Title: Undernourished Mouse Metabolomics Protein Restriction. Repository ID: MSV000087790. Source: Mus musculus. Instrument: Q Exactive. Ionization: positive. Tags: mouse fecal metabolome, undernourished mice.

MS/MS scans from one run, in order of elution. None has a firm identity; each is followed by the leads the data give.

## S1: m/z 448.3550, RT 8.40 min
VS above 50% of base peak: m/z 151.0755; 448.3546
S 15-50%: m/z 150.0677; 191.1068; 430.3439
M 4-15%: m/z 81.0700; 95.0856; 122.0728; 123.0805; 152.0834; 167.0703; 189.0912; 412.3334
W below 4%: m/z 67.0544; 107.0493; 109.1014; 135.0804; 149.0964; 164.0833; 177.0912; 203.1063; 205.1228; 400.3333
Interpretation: Ion formula probably C28H47O4+. What was isolated is the M+1 isotope of that ion.

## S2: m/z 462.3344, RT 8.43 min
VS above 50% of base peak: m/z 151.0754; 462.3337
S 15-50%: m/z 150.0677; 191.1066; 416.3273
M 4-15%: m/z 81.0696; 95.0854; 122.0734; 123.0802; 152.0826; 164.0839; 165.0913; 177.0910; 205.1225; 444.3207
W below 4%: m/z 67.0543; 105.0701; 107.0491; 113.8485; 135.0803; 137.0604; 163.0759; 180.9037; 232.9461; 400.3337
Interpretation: Likely siloxane background ion. A better scan would help confirm this.

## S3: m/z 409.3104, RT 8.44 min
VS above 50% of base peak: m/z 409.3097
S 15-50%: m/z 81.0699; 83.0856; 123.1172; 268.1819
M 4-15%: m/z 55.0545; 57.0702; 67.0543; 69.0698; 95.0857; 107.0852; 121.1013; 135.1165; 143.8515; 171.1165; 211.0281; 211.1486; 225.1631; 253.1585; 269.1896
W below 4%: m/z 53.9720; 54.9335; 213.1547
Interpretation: By mass alone: 83.0856 C6H11+, 69.0698 C5H9+, 57.0702 C4H9+, 55.0545 C4H7+. Formula candidates: C28H41O2+, score 0.42.

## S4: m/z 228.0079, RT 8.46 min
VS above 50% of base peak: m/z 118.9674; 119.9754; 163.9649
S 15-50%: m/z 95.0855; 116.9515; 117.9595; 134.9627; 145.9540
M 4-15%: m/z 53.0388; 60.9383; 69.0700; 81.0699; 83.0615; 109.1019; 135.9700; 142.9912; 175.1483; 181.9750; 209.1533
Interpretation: Likely inorganic or metal-containing ion.

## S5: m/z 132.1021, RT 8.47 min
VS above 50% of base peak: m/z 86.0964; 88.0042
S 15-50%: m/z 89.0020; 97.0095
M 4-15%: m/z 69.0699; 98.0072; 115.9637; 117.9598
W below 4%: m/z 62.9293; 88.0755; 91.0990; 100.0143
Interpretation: C6H14NO2+; most likely C6H13NO2 as [M+H]+. No structure assigned. Some main peaks are unassigned, so the spectrum may be mixed.

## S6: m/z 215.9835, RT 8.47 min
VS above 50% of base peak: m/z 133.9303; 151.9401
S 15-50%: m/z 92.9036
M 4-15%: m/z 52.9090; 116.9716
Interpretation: Likely inorganic or metal-containing ion. A better scan would help confirm this.

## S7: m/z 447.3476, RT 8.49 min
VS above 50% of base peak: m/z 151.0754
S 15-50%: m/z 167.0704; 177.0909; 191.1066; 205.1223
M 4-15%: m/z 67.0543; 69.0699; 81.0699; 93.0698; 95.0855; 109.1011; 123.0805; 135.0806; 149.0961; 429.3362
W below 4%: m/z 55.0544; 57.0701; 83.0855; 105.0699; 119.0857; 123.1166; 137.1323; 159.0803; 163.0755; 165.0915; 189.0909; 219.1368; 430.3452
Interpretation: [M+H]+ of C28H46O4; a weak lead is 13'-Carboxy-gamma-tocopherol, Cc1c(O)cc2c(c1C)OC(C)(CCCC(C)CCCC(C)CCCC(C)C(=O)O)CC2 or something close to it.
Assigned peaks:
- 67.0543 C5H7+
- 69.0699 C5H9+
- 81.0699 C6H9+
- 93.0698 C7H9+
- 95.0855 C7H11+
- 109.1011 C8H13+
- 123.0805 C8H11O+
- 135.0806 C9H11O+
- 149.0961 C10H13O+
- 151.0754 C9H11O2+
- 167.0704 C9H11O3+
- 177.0909 C11H13O2+
- 191.1066 C12H15O2+
- 205.1223 C13H17O2+
- 429.3362 C28H45O3+ (H2O lost)
Structure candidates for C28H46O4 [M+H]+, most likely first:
- 13'-Carboxy-gamma-tocopherol, Cc1c(O)cc2c(c1C)OC(C)(CCCC(C)CCCC(C)CCCC(C)C(=O)O)CC2, p=0.57
- CC1=C(C)C(=O)C(CCC(C)CCCC(C)CCCC(C)CCCC(C)C(=O)O)=CC1=O, p=0.07
- COc1cc(C)c2c(c1)CCC(C)(CCCC(C)CCCC(C)CCCC(C)C(=O)O)O2, p=0.03
- other, p=0.33

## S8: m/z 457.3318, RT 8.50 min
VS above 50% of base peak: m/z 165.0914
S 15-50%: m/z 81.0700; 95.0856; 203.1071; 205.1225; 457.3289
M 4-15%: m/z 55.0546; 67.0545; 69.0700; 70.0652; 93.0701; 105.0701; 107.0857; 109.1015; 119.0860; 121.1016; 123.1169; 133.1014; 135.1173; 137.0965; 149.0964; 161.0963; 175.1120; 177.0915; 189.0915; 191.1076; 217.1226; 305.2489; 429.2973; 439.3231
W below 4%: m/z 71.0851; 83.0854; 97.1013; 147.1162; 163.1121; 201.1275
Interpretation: [M+H]+ of C29H44O4; a weak lead is CC(=CCCC(C)=CCCC1(C)CCc2c(C)c(O)c(C)c(C)c2O1)CCC=C(CO)CO or something close to it. Class: Prenol lipids.
Assigned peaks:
- 55.0546 C4H7+
- 67.0545 C5H7+
- 69.0700 C5H9+
- 81.0700 C6H9+
- 93.0701 C7H9+
- 95.0856 C7H11+
- 105.0701 C8H9+
- 107.0857 C8H11+
- 109.1015 C8H13+
- 119.0860 C9H11+
- 121.1016 C9H13+
- 123.1169 C9H15+
- 133.1014 C10H13+
- 135.1173 C10H15+
- 137.0965 C9H13O+
- 149.0964 C10H13O+
- 161.0963 C11H13O+
- 165.0914 C10H13O2+
- 175.1120 C12H15O+
- 177.0915 C11H13O2+
- 189.0915 C12H13O2+
- 191.1076 C12H15O2+
- 203.1071 C13H15O2+
- 205.1225 C13H17O2+
- 217.1226 C14H17O2+
- 305.2489 C20H33O2+ (C9H12O2 lost)
- 429.2973 C27H41O4+ (C2H4 lost)
- 439.3231 C29H43O3+ (H2O lost)
- 457.3289 C29H45O4+ precursor
Structure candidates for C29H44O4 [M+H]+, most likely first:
- CC(=CCCC(C)=CCCC1(C)CCc2c(C)c(O)c(C)c(C)c2O1)CCC=C(CO)CO, p=0.15
- CC(=CCCC1(C)CCc2c(C)c(O)c(C)c(C)c2O1)CCC=C(C)CCCC(C)C(=O)O (in silico), p=0.05
- other, p=0.80

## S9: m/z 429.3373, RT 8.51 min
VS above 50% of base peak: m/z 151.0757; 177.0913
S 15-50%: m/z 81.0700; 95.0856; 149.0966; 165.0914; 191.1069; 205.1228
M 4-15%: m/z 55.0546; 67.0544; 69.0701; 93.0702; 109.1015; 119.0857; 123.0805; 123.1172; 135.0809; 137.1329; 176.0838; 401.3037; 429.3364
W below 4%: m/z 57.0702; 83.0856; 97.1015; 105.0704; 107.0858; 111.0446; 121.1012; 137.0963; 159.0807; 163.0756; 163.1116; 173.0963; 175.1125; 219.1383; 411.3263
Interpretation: Ion formula C28H45O3+; adduct and structure open. A better scan would help confirm this.
Assigned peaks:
- 55.0546 C4H7+
- 67.0544 C5H7+
- 69.0701 C5H9+
- 81.0700 C6H9+
- 93.0702 C7H9+
- 95.0856 C7H11+
- 109.1015 C8H13+
- 119.0857 C9H11+
- 123.0805 C8H11O+
- 123.1172 C9H15+
- 135.0809 C9H11O+
- 137.1329 C10H17+
- 149.0966 C10H13O+
- 151.0757 C9H11O2+
- 165.0914 C10H13O2+
- 177.0913 C11H13O2+
- 191.1069 C12H15O2+
- 205.1228 C13H17O2+
- 401.3037 C26H41O3+ (C2H4 lost)
- 429.3364 C28H45O3+ precursor
Structure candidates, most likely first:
- 13'-Carboxy-gamma-tocopherol, Cc1c(O)cc2c(c1C)OC(C)(CCCC(C)CCCC(C)CCCC(C)C(=O)O)CC2 as [M+H-H2O]+, p=0.13
- CC(C)=CCCC(C)=CCCC(C)=CCCC(C)(O)CCc1cc(O)c(C)c(C)c1O as [M+H]+, p=0.04
- CC(C)=CCCC(C)=CCCC(C)=CCCC(C)(O)CCc1c(C)c(O)cc(C)c1O as [M+H]+, p=0.04
- other, p=0.79

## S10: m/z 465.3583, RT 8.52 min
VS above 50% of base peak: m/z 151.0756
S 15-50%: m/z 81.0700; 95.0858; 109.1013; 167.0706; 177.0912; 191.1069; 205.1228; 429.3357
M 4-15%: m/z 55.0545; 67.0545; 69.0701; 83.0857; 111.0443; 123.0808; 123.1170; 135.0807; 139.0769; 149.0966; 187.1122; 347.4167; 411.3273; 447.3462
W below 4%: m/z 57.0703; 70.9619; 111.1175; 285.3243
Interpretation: C28H49O5+; most likely C28H48O5 as [M+H]+. No structure assigned.
Assigned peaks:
- 55.0545 C4H7+
- 67.0545 C5H7+
- 69.0701 C5H9+
- 81.0700 C6H9+
- 83.0857 C6H11+
- 95.0858 C7H11+
- 109.1013 C8H13+
- 111.0443 C6H7O2+
- 123.0808 C8H11O+
- 123.1170 C9H15+
- 135.0807 C9H11O+
- 139.0769 C8H11O2+
- 149.0966 C10H13O+
- 151.0756 C9H11O2+
- 167.0706 C9H11O3+
- 177.0912 C11H13O2+
- 187.1122 C13H15O+
- 191.1069 C12H15O2+
- 205.1228 C13H17O2+
- 411.3273 C28H43O2+ (3 H2O lost)
- 429.3357 C28H45O3+ (2 H2O lost)
- 447.3462 C28H47O4+ (H2O lost)
Structure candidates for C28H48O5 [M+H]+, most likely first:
- Cc1c(O)cc2c(c1C)OC(C)(CCCC(C)CCCC(C)(O)CCC(O)C(C)(C)O)CC2 (in silico), p=0.13
- Cc1cc(O)c(C)c(CCC(C)(O)CCCC(C)CCCC(C)CCCC(C)C(=O)O)c1O (in silico), p=0.03
- other, p=0.84

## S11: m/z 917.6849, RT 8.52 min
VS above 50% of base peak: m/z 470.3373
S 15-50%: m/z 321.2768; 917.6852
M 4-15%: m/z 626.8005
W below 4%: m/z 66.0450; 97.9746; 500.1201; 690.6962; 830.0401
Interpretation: Ion formula probably C58H93O8+. This ion alone may not settle the call.
Assigned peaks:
- 321.2768 C21H37O2+
- 917.6852 C58H93O8+ precursor

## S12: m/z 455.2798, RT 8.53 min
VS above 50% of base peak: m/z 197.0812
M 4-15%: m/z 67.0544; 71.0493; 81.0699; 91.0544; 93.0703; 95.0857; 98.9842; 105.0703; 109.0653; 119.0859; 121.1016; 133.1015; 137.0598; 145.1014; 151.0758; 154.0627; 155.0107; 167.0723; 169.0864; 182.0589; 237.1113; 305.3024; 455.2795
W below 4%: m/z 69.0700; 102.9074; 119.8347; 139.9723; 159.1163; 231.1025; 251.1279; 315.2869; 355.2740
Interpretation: Formula candidates: C21H44O8P+, score 0.30.

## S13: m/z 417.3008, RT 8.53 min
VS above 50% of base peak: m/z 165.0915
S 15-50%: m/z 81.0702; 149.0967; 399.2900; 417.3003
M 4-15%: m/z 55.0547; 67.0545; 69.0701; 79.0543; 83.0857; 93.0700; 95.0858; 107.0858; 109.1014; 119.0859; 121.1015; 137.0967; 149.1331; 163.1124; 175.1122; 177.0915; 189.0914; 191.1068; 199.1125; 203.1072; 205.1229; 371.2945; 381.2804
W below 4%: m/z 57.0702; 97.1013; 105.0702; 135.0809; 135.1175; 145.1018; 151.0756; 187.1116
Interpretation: C26H41O4+; most likely C26H40O4 as [M+H]+. No structure assigned.
Assigned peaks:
- 55.0547 C4H7+
- 67.0545 C5H7+
- 69.0701 C5H9+
- 79.0543 C6H7+
- 81.0702 C6H9+
- 83.0857 C6H11+
- 93.0700 C7H9+
- 95.0858 C7H11+
- 107.0858 C8H11+
- 109.1014 C8H13+
- 119.0859 C9H11+
- 121.1015 C9H13+
- 137.0967 C9H13O+
- 149.0967 C10H13O+
- 149.1331 C11H17+
- 163.1124 C11H15O+
- 165.0915 C10H13O2+
- 175.1122 C12H15O+
- 177.0915 C11H13O2+
- 189.0914 C12H13O2+
- 191.1068 C12H15O2+
- 199.1125 C14H15O+
- 203.1072 C13H15O2+
- 205.1229 C13H17O2+
- 371.2945 C25H39O2+ (CH2O2 lost)
- 381.2804 C26H37O2+ (2 H2O lost)
- 399.2900 C26H39O3+ (H2O lost)
- 417.3003 C26H41O4+ precursor
Structure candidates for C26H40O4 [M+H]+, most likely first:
- CC(=CCCCCC(C)C(=O)O)CCCC1(C)CCc2c(C)c(O)c(C)c(C)c2O1, p=0.08
- CC(=CCCC(C)CCCC1(C)CCc2c(C)c(O)c(C)c(C)c2O1)CCC(=O)O (in silico), p=0.05
- other, p=0.87

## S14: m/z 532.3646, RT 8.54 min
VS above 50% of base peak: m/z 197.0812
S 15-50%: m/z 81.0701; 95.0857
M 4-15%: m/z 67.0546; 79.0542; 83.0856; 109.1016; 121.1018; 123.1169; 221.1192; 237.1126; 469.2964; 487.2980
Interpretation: C31H50NO6+; most likely C31H46O6 as [M+NH4]+. No structure assigned.
Assigned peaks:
- 67.0546 C5H7+
- 79.0542 C6H7+
- 81.0701 C6H9+
- 83.0856 C6H11+
- 95.0857 C7H11+
- 109.1016 C8H13+
- 121.1018 C9H13+
- 123.1169 C9H15+
- 197.0812 C10H13O4+
- 221.1192 C13H17O3+
- 237.1126 C13H17O4+
- 469.2964 C29H41O5+ (C2H9NO lost)

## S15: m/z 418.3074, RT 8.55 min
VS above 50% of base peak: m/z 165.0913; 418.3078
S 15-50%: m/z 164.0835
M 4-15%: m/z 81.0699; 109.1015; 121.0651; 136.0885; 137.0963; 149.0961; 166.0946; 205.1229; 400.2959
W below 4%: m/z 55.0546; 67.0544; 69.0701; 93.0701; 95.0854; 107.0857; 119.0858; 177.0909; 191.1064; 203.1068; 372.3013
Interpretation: Ion formula probably C26H41O4+. What was isolated is the M+1 isotope of that ion.

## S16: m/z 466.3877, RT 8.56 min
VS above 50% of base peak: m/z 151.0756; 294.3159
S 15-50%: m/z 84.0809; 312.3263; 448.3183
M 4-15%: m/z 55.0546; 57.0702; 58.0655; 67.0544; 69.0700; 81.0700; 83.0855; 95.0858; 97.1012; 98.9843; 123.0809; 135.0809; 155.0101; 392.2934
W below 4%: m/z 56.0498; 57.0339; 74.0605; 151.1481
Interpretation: By mass alone: 97.1012 C7H13+, 84.0809 C5H10N+, 69.0700 C5H9+, 58.0655 C3H8N+, 57.0702 C4H9+, 55.0546 C4H7+. Formula candidates: C28H52NO4+, score 0.17.
